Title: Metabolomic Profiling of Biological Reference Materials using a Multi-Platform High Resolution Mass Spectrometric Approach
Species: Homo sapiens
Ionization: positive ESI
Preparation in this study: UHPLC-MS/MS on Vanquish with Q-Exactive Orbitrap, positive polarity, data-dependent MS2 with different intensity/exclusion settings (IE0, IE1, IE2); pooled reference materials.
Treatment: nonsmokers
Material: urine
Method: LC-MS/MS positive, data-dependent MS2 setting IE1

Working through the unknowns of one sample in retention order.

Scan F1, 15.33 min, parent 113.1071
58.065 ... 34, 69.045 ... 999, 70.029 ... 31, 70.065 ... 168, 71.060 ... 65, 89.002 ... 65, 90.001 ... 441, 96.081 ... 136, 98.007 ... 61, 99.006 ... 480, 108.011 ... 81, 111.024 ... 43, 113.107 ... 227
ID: Likely formula C6H12N2 ([M+H]+, ion C6H13N2+).
Peaks:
  69.045 C3H5N2+ (loss of C3H8)
  70.065 C4H8N+ (loss of C2H5N)
  71.060 C3H7N2+ (loss of C3H6)
  96.081 C6H10N+ (loss of NH3)
  113.107 precursor

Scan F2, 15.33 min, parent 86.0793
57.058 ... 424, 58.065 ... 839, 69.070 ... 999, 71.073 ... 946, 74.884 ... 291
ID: The ion is C4H9N2+. The selected precursor is its M+1 isotope peak.

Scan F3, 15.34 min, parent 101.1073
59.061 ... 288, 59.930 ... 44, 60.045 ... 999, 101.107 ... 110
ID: Best ion formula, uncertain: C5H13N2+. Some main peaks are unassigned, so the spectrum may be mixed.

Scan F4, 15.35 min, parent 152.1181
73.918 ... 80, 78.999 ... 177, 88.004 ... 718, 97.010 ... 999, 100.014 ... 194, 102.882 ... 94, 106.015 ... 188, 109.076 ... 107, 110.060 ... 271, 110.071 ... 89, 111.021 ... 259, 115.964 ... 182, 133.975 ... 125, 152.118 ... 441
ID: The ion is C8H14N3+. Another ion of the same compound would help confirm this. Some main peaks are unassigned, so the spectrum may be mixed.

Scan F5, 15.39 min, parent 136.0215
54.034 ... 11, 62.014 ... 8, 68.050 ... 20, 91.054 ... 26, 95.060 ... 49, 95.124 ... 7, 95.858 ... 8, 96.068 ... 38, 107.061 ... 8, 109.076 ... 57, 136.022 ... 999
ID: Best ion formula, uncertain: C7H6NS+.

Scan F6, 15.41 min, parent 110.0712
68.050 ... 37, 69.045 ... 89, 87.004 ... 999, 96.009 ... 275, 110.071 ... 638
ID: Best ion formula, uncertain: C5H8N3+. This scan alone may not settle the call. Some main peaks are unassigned, so the spectrum may be mixed.

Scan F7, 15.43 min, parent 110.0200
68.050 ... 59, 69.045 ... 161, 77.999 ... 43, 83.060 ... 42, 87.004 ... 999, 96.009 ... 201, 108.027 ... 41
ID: Likely magnesium adduct ion: MgC2H4N3O+. This scan alone may not settle the call.

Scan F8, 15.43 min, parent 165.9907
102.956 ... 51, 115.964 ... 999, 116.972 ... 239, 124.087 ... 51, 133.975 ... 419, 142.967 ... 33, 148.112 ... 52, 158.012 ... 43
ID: Likely inorganic or metal-containing ion.

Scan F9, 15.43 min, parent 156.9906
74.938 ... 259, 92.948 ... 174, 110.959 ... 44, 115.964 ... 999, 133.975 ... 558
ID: Likely inorganic or metal-containing ion.

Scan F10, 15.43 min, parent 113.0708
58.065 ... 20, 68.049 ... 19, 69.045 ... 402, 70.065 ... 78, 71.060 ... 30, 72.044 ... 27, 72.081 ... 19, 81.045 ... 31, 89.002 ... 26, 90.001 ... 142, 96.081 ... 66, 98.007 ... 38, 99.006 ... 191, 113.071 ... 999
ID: Likely formula C5H8N2O ([M+H]+, ion C5H9N2O+).
Ranked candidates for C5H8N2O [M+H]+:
  45% OCCn1ccnc1
  55% not listed
Peaks:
  58.065 C3H8N+ (loss of C2HNO)
  68.049 C4H6N+ (loss of CH3NO)
  69.045 C3H5N2+ (loss of C2H4O)
  70.065 C4H8N+ (loss of HNCO)
  71.060 C3H7N2+ (loss of C2H2O)
  72.044 C3H6NO+ (loss of C2H3N)
  81.045 C4H5N2+ (loss of CH4O)
  113.071 precursor

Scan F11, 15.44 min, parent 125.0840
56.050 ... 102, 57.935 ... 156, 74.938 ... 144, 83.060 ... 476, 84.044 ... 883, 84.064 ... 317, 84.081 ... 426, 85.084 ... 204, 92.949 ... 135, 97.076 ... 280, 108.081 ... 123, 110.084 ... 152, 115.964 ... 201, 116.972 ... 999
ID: By mass alone: 108.081 C7H10N+, 97.076 C5H9N2+, 84.081 C5H10N+, 84.044 C4H6NO+, 83.060 C4H7N2+, 56.050 C3H6N+.

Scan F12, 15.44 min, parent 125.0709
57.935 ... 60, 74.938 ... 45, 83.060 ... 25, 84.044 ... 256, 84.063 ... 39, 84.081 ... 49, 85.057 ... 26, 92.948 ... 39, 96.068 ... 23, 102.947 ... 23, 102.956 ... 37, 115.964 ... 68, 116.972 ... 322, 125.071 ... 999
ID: Best ion formula, uncertain: C6H9N2O+.

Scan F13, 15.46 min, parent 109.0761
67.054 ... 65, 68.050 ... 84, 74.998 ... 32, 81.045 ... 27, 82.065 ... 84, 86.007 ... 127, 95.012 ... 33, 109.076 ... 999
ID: The ion is C6H9N2+.
Peaks:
  67.054 C5H7+ (loss of CH2N2)
  68.050 C4H6N+ (loss of C2H3N)
  81.045 C4H5N2+ (loss of C2H4)
  82.065 C5H8N+ (loss of HCN)
  109.076 precursor

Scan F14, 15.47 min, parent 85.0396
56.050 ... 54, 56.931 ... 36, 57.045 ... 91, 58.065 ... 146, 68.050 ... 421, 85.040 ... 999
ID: Likely formula C3H4N2O ([M+H]+, ion C3H5N2O+).

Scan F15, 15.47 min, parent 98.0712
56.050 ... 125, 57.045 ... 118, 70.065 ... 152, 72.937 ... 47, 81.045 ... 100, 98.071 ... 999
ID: The ion is C4H8N3+.
Peaks:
  56.050 C3H6N+ (loss of CH2N2)
  57.045 C2H5N2+ (loss of C2H3N)
  81.045 C4H5N2+ (loss of NH3)
  98.071 precursor

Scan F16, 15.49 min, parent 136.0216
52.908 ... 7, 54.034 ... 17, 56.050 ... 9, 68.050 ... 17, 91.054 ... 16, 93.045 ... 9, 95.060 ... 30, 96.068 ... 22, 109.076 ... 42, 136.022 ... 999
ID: Best ion formula, uncertain: C7H6NS+.

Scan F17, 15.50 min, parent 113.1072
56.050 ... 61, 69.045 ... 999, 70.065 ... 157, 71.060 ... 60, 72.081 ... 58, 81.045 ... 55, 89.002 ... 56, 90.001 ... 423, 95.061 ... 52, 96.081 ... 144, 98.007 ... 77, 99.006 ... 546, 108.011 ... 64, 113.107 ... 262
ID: Likely formula C6H12N2 ([M+H]+, ion C6H13N2+).
Peaks:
  56.050 C3H6N+ (loss of C3H7N)
  69.045 C3H5N2+ (loss of C3H8)
  70.065 C4H8N+ (loss of C2H5N)
  71.060 C3H7N2+ (loss of C3H6)
  72.081 C4H10N+ (loss of C2H3N)
  96.081 C6H10N+ (loss of NH3)
  113.107 precursor

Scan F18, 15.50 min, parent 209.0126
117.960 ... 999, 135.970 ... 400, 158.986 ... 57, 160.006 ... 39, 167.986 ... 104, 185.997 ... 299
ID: Likely inorganic or metal-containing ion.

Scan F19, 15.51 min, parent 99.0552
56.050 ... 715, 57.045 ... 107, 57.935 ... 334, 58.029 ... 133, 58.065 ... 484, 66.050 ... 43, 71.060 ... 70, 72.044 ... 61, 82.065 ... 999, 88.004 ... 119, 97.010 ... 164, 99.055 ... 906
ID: Likely formula C4H6N2O ([M+H]+, ion C4H7N2O+).

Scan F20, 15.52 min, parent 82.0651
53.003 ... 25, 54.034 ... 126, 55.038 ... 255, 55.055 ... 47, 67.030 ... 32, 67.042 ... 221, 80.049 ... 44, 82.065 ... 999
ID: Likely formula C5H7N ([M+H]+, ion C5H8N+). This scan alone may not settle the call.
Peaks:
  54.034 C3H4N+ (loss of C2H4)
  55.055 C4H7+ (loss of HCN)
  82.065 precursor

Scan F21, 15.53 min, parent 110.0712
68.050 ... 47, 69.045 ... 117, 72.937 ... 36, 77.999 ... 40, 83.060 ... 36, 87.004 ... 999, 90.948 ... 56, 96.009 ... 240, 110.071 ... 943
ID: Likely formula C5H7N3 ([M+H]+, ion C5H8N3+). Some main peaks are unassigned, so the spectrum may be mixed.

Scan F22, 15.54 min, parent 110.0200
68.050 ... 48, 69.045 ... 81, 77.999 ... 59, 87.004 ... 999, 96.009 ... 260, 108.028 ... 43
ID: Likely magnesium adduct ion: MgC2H4N3O+. This scan alone may not settle the call.

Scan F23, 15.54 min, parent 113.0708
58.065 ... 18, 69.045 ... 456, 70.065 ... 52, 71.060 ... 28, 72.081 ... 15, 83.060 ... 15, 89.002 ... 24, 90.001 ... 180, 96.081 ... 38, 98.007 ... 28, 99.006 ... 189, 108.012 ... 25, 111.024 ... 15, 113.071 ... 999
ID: Likely formula C5H8N2O ([M+H]+, ion C5H9N2O+).
Ranked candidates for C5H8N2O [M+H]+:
  45% OCCn1ccnc1
  55% not listed
Peaks:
  69.045 C3H5N2+ (loss of C2H4O)
  70.065 C4H8N+ (loss of HNCO)
  71.060 C3H7N2+ (loss of C2H2O)
  113.071 precursor

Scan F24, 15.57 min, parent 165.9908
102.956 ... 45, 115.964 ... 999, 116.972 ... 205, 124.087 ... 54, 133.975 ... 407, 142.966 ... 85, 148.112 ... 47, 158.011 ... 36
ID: Likely inorganic or metal-containing ion.

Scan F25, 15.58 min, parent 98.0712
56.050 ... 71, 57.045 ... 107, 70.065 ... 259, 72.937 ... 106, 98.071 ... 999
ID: The ion is C4H8N3+.

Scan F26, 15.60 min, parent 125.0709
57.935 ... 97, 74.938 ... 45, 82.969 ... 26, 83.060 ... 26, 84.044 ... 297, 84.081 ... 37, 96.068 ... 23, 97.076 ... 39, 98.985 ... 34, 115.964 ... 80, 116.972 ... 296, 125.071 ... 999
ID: Best ion formula, uncertain: C6H9N2O+.

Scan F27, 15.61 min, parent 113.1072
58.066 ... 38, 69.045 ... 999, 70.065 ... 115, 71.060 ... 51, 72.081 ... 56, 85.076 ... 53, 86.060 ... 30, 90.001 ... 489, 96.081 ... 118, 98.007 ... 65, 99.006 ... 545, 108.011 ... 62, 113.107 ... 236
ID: Likely formula C6H12N2 ([M+H]+, ion C6H13N2+).
Peaks:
  69.045 C3H5N2+ (loss of C3H8)
  70.065 C4H8N+ (loss of C2H5N)
  71.060 C3H7N2+ (loss of C3H6)
  72.081 C4H10N+ (loss of C2H3N)
  85.076 C4H9N2+ (loss of C2H4)
  96.081 C6H10N+ (loss of NH3)
  113.107 precursor

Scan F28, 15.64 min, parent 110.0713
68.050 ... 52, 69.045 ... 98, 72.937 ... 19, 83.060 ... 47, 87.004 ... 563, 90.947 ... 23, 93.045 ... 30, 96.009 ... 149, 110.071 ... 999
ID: Likely formula C5H7N3 ([M+H]+, ion C5H8N3+).

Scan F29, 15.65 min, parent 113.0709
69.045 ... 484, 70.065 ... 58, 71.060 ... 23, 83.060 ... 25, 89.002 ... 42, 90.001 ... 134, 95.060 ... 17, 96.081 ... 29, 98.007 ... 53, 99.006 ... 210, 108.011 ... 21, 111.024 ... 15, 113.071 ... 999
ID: Likely formula C5H8N2O ([M+H]+, ion C5H9N2O+).
Ranked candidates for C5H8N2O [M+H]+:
  45% OCCn1ccnc1
  55% not listed
Peaks:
  69.045 C3H5N2+ (loss of C2H4O)
  70.065 C4H8N+ (loss of HNCO)
  71.060 C3H7N2+ (loss of C2H2O)
  83.060 C4H7N2+ (loss of CH2O)
  113.071 precursor
